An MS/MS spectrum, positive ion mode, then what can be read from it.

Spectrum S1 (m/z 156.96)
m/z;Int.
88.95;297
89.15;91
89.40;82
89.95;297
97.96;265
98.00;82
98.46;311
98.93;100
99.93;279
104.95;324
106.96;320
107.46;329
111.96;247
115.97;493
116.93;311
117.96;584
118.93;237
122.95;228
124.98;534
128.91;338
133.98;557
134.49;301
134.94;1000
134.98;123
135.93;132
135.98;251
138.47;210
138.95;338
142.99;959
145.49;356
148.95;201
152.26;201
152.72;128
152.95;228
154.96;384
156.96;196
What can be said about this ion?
Best ion formula, uncertain: C2H5O4S2+. This ion alone may not settle the call. Retention time: 1.8 min.

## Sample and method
Sample origin: Homo sapiens
Acquired on: maXis
Preparation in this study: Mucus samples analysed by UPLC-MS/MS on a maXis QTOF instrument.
This injection: material: lung mucus (sputum)
Study: CF sinusitis samples
Accession: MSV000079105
